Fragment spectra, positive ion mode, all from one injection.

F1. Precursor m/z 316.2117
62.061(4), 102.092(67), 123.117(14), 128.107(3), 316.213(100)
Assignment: Small ions: 123.117 C9H15+, 102.092 C5H12NO+. No confident formula. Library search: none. Eluted at 1.9 min.

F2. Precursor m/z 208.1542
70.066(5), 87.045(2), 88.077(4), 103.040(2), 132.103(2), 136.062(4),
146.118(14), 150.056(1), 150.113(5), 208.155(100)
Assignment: Small ions: 150.113 C6H16NO3+, 132.103 C6H14NO2+, 88.077 C4H10NO+. No confident formula. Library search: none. Eluted at 1.7 min.

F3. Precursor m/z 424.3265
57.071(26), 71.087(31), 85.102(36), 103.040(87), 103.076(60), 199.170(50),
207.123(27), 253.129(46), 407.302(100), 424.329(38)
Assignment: Small ions: 103.076 C5H11O2+, 103.040 C4H7O3+, 85.102 C6H13+, 71.087 C5H11+. No confident formula. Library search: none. Eluted at 1.9 min.

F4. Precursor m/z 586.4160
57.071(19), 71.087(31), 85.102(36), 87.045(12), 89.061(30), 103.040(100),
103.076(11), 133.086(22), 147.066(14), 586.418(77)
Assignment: Small ions: 133.086 C6H13O3+, 103.076 C5H11O2+, 103.040 C4H7O3+, 89.061 C4H9O2+, 87.045 C4H7O2+, 85.102 C6H13+, 71.087 C5H11+. Often a marker: 133.086 (polyethylene glycol unit), 89.061 (polyethylene glycol unit); isomers are possible. No confident formula. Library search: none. Eluted at 1.9 min.

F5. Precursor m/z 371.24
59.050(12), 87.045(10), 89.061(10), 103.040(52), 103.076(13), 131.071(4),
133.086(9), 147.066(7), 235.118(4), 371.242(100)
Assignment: Small ions: 133.086 C6H13O3+, 103.076 C5H11O2+, 103.040 C4H7O3+, 89.061 C4H9O2+, 87.045 C4H7O2+. Often a marker: 133.086 (polyethylene glycol unit), 89.061 (polyethylene glycol unit); isomers are possible. No confident formula. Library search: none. Eluted at 1.7 min.

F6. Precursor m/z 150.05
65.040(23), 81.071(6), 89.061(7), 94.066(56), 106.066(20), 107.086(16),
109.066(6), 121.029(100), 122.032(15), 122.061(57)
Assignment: No confident formula. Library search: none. Eluted at 1.8 min.

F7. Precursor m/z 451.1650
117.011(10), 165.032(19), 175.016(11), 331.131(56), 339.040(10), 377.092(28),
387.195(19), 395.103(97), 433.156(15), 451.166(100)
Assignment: No confident formula. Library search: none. Eluted at 1.8 min.

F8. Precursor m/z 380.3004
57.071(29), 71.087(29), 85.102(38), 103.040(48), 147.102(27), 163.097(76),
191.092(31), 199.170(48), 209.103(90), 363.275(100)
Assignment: Small ions: 103.040 C4H7O3+, 85.102 C6H13+, 71.087 C5H11+. No confident formula. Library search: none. Eluted at 1.9 min.

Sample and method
Sample origin: Cellulomonas_sp
MS platform: Q Exactive
Preparation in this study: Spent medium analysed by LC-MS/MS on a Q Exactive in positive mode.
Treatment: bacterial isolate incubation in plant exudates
Material: spent medium
Method: Q Exactive, positive mode, LC-MS/MS
Strain: URHD0024
Study: Avena isolates exudates uptake
Tags: Avena, isolates, exudates, uptake
